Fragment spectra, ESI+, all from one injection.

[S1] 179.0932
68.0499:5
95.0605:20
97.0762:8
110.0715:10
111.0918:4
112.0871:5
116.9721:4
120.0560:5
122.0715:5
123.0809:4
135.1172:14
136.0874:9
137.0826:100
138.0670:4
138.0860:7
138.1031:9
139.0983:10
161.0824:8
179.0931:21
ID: Best ion formula, uncertain: C8H11N4O+. Confidence 0.79. RT 7.2 min.
Assigned peaks: 68.0499: C4H6N+ (C4H5N3O lost) | 95.0605: C5H7N2+ (C3H4N2O lost) | 97.0762: C5H9N2+ (C3H2N2O lost) | 110.0715: C5H8N3+ (C3H3NO lost) | 111.0918: C6H11N2+ (C2N2O lost) | 112.0871: C5H10N3+ (C3HNO lost) | 120.0560: C6H6N3+ (C2H5NO lost) | 122.0715: C6H8N3+ (C2H3NO lost) | 136.0874: C7H10N3+ (HNCO lost) | 137.0826: C6H9N4+ (C2H2O lost) | 138.0670: C6H8N3O+ (C2H3N lost) | 161.0824: C8H9N4+ (H2O lost) | 179.0931: C8H11N4O+ (precursor)

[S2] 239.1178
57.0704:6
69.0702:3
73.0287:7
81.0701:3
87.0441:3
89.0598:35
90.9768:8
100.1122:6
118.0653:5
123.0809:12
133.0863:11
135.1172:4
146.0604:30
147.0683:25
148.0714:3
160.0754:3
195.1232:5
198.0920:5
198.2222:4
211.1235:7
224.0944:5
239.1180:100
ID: Ion C15H15N2O+, likely [M+H]+ of C15H14N2O; structure open. This scan alone may not settle the call. Confidence 0.86. RT 7.3 min.
Assigned peaks: 57.0704: C4H9+ (C11H6N2O lost) | 69.0702: C5H9+ (C10H6N2O lost) | 81.0701: C6H9+ (C9H6N2O lost) | 118.0653: C8H8N+ (C7H7NO lost) | 123.0809: C8H11O+ (C7H4N2 lost) | 146.0604: C9H8NO+ (C6H7N lost) | 147.0683: C9H9NO+• | 160.0754: C10H10NO+ (C5H5N lost) | 198.0920: C13H12NO+ (C2H3N lost) | 211.1235: C14H15N2+ (CO lost) | 224.0944: C14H12N2O+• | 239.1180: C15H15N2O+ (precursor)
Candidates for C15H14N2O [M+H]+, with the chance of each: 1-methyl-3-(pyridin-4-ylmethyl)-3H-indol-2-one, CN1C(=O)C(Cc2ccncc2)c2ccccc21, p=0.09 | 1-methyl-3-(pyridin-3-ylmethyl)-3H-indol-2-one, CN1C(=O)C(Cc2cccnc2)c2ccccc21, p=0.03 | none of these, p=0.88

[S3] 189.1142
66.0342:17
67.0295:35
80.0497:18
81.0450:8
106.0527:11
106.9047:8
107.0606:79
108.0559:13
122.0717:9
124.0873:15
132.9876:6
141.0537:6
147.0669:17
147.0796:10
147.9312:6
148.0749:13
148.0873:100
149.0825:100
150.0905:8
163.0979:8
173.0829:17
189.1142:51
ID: Best ion formula, uncertain: C10H13N4+. Confidence 0.69. RT 7.3 min.
Assigned peaks: 66.0342: C4H4N+ (C6H9N3 lost) | 67.0295: C3H3N2+ (C7H10N2 lost) | 80.0497: C5H6N+ (C5H7N3 lost) | 81.0450: C4H5N2+ (C6H8N2 lost) | 106.0527: C6H6N2+• | 107.0606: C6H7N2+ (C4H6N2 lost) | 108.0559: C5H6N3+ (C5H7N lost) | 122.0717: C6H8N3+ (C4H5N lost) | 124.0873: C6H10N3+ (C4H3N lost) | 147.0669: C7H7N4+ (C3H6 lost) | 147.0796: C8H9N3+• | 148.0749: C7H8N4+• | 148.0873: C8H10N3+ (C2H3N lost) | 149.0825: C7H9N4+ (C3H4 lost) | 163.0979: C8H11N4+ (C2H2 lost) | 173.0829: C9H9N4+ (CH4 lost) | 189.1142: C10H13N4+ (precursor)

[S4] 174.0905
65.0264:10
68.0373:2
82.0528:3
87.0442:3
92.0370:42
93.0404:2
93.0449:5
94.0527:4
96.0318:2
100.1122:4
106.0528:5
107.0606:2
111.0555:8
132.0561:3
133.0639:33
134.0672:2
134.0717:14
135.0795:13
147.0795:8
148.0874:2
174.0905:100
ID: Mass differences fit HCN to 147.0795. By mass alone: 134.0717 C7H8N3+, 132.0561 C7H6N3+, 100.1122 C6H14N+. RT 7.3 min.

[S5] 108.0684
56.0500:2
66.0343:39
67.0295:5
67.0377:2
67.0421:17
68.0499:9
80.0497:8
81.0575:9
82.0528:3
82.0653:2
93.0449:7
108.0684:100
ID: Mass differences fit HCN to 81.0575. By mass alone: 93.0449 C5H5N2+, 80.0497 C5H6N+, 68.0499 C4H6N+, 67.0295 C3H3N2+, 66.0343 C4H4N+. RT 7.3 min.

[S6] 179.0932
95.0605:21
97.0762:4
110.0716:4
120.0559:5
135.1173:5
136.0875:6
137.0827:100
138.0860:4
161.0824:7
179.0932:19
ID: Ion C8H11N4O+, likely [M+H]+ of C8H10N4O; structure open. Confidence 0.83. RT 7.4 min.
Assigned peaks: 95.0605: C5H7N2+ (C3H4N2O lost) | 97.0762: C5H9N2+ (C3H2N2O lost) | 110.0716: C5H8N3+ (C3H3NO lost) | 120.0559: C6H6N3+ (C2H5NO lost) | 136.0875: C7H10N3+ (HNCO lost) | 137.0827: C6H9N4+ (C2H2O lost) | 161.0824: C8H9N4+ (H2O lost) | 179.0932: C8H11N4O+ (precursor)

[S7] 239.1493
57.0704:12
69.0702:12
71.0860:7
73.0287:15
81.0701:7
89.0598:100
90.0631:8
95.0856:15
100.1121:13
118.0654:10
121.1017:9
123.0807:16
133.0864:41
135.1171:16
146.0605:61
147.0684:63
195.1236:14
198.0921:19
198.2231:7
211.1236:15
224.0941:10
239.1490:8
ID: [M+H]+ of C10H22O6; a weak lead is pentaethylene glycol, OCCOCCOCCOCCOCCO or something close to it. Confidence 0.59. RT 7.4 min.
Assigned peaks: 57.0704: C4H9+ (C6H14O6 lost) | 69.0702: C5H9+ (C5H14O6 lost) | 71.0860: C5H11+ (C5H12O6 lost) | 73.0287: C3H5O2+ (C7H18O4 lost) | 81.0701: C6H9+ (C4H14O6 lost) | 89.0598: C4H9O2+ (C6H14O4 lost) | 95.0856: C7H11+ (C3H12O6 lost) | 121.1017: C9H13+ (CH10O6 lost) | 123.0807: C8H11O+ (C2H12O5 lost) | 133.0864: C6H13O3+ (C4H10O3 lost) | 195.1236: C8H19O5+ (C2H4O lost) | 239.1490: C10H23O6+ (precursor)
Candidates for C10H22O6 [M+H]+, with the chance of each: pentaethylene glycol, OCCOCCOCCOCCOCCO, p=0.47 | none of these, p=0.53

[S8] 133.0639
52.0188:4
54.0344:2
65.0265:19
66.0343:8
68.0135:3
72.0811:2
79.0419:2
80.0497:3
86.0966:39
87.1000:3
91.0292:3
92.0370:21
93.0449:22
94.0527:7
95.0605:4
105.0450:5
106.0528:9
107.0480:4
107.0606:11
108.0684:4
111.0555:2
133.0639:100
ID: Mass differences fit HCN to 106.0528. By mass alone: 105.0450 C6H5N2+, 93.0449 C5H5N2+, 91.0292 C5H3N2+, 86.0966 C5H12N+, 72.0811 C4H10N+, 66.0343 C4H4N+. Possible markers: 86.0966 (leucine or isoleucine immonium). RT 7.4 min.

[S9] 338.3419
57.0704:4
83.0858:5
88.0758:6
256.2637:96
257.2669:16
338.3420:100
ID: [M+H]+ of C22H43NO; probably N-cyclohexylhexadecanamide, CCCCCCCCCCCCCCCC(=O)NC1CCCCC1 or a near isomer. Likely class: Fatty Acyls. Confidence 0.73. RT 7.4 min.
Assigned peaks: 57.0704: C4H9+ | 83.0858: C6H11+ | 88.0758: C4H10NO+ | 256.2637: C16H34NO+ (C6H10 lost) | 338.3420: C22H44NO+ (precursor)
Candidates for C22H43NO [M+H]+, with the chance of each: N-cyclohexylhexadecanamide, CCCCCCCCCCCCCCCC(=O)NC1CCCCC1, p=0.73 | none of these, p=0.27

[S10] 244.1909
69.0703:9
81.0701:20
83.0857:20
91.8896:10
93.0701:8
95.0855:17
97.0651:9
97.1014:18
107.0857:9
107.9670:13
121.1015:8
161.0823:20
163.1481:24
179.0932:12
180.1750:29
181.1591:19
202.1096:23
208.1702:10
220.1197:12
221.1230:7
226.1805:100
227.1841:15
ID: [M+H]+ of C13H25NO3; a weak lead is N-Undecanoylglycine, CCCCCCCCCCC(=O)NCC(=O)O or something close to it. Confidence 0.61. RT 7.5 min.
Assigned peaks: 69.0703: C5H9+ (C8H17NO3 lost) | 81.0701: C6H9+ (C7H17NO3 lost) | 83.0857: C6H11+ (C7H15NO3 lost) | 93.0701: C7H9+ (C6H17NO3 lost) | 95.0855: C7H11+ (C6H15NO3 lost) | 97.0651: C6H9O+ (C7H17NO2 lost) | 97.1014: C7H13+ (C6H13NO3 lost) | 107.0857: C8H11+ (C5H15NO3 lost) | 121.1015: C9H13+ (C4H13NO3 lost) | 163.1481: C12H19+ (CH7NO3 lost) | 180.1750: C12H22N+ (CH2O2 + H2O lost) | 181.1591: C12H21O+ (CH5NO2 lost) | 208.1702: C13H22NO+ (2 H2O lost) | 226.1805: C13H24NO2+ (H2O lost)
Candidates for C13H25NO3 [M+H]+, with the chance of each: N-Undecanoylglycine, CCCCCCCCCCC(=O)NCC(=O)O, p=0.49 | none of these, p=0.51

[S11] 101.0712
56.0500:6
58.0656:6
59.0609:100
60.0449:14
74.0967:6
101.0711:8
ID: Ion C4H9N2O+, likely [M+H]+ of C4H8N2O; structure open. Confidence 0.80. RT 7.5 min.
Assigned peaks: 56.0500: C3H6N+ (CH3NO lost) | 58.0656: C3H8N+ (HNCO lost) | 59.0609: C2H7N2+ (C2H2O lost) | 60.0449: C2H6NO+ (C2H3N lost) | 101.0711: C4H9N2O+ (precursor)

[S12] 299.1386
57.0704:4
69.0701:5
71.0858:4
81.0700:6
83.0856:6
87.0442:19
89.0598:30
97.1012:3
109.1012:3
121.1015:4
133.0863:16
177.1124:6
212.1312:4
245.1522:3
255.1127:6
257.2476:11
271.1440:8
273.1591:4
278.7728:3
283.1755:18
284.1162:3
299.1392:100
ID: Best ion formula, uncertain: C17H19N2O3+. Confidence 0.82. RT 7.6 min.
Assigned peaks: 57.0704: C4H9+ | 69.0701: C5H9+ | 71.0858: C5H11+ | 81.0700: C6H9+ | 83.0856: C6H11+ | 87.0442: C4H7O2+ | 97.1012: C7H13+ | 109.1012: C8H13+ (C9H6N2O3 lost) | 121.1015: C9H13+ (C8H6N2O3 lost) | 212.1312: C14H16N2+• | 255.1127: C15H15N2O2+ (C2H4O lost) | 271.1440: C16H19N2O2+ (CO lost) | 284.1162: C16H16N2O3+• | 299.1392: C17H19N2O3+ (precursor)

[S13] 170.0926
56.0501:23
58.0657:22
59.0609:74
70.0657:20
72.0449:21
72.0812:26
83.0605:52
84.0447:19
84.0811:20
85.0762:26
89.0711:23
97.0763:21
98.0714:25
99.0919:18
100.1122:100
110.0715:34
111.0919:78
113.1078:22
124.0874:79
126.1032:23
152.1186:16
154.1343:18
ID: Ion C7H12N3O2+, likely [M+H]+ of C7H11N3O2; structure open. Confidence 0.79. RT 7.6 min.
Assigned peaks: 56.0501: C3H6N+ (C4H6N2O2 lost) | 58.0657: C3H8N+ (C4H4N2O2 lost) | 59.0609: C2H7N2+ (C5H5NO2 lost) | 70.0657: C4H8N+ (C3H4N2O2 lost) | 72.0449: C3H6NO+ (C4H6N2O lost) | 72.0812: C4H10N+ (C3H2N2O2 lost) | 83.0605: C4H7N2+ (C3H5NO2 lost) | 84.0447: C4H6NO+ (C3H6N2O lost) | 84.0811: C5H10N+ (C2H2N2O2 lost) | 85.0762: C4H9N2+ (C3H3NO2 lost) | 89.0711: C3H9N2O+ (C4H3NO lost) | 97.0763: C5H9N2+ (C2H3NO2 lost) | 98.0714: C4H8N3+ (C3H4O2 lost) | 99.0919: C5H11N2+ (C2HNO2 lost) | 110.0715: C5H8N3+ (C2H4O2 lost) | 111.0919: C6H11N2+ (CHNO2 lost) | 124.0874: C6H10N3+ (CH2O2 lost) | 126.1032: C6H12N3+ (CO2 lost)
Candidates, with the chance of each: 1-Methyl-L-histidine, Cn1cnc(CC(N)C(=O)O)c1 as [M+H]+, p=0.06 | 3-methylhistidine, C[n+]1c[nH]cc1CC(N)C(=O)O as [M+H]+, p=0.06 | 2-(1H-imidazol-5-ylmethylamino)propanoic acid, CC(NCc1cnc[nH]1)C(=O)O as [M+H]+, p=0.04 | none of these, p=0.84

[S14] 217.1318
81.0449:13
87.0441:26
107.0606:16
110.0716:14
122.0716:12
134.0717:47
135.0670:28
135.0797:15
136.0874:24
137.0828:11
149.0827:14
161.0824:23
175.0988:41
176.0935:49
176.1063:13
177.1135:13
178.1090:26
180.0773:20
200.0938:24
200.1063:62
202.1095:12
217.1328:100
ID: Mass differences fit NH3 to 200.1063. By mass alone: 161.0824 C8H9N4+, 149.0827 C7H9N4+, 110.0716 C5H8N3+, 107.0606 C6H7N2+, 81.0449 C4H5N2+. Possible markers: 110.0716 (histidine immonium). RT 7.6 min.

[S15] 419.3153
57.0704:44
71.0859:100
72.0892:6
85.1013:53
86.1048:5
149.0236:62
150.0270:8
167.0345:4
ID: Candidate ion formulas, none certain: C26H43O4+, score 0.67. Top candidate: [M+H]+ of C26H42O4. Under C26H43O4+: fragments: 167.0345 C8H7O4+, 149.0236 C8H5O3+, 85.1013 C6H13+, 71.0859 C5H11+, 57.0704 C4H9+. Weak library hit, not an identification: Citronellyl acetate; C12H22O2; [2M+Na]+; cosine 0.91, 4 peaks. RT 7.7 min.

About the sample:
Source: Homo sapiens
MS platform: Q Exactive
Preparation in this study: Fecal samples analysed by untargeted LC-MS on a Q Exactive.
Clinical group: inflammatory bowel disease
Material: feces
Dataset: IBD Stool Samples Metabolomics
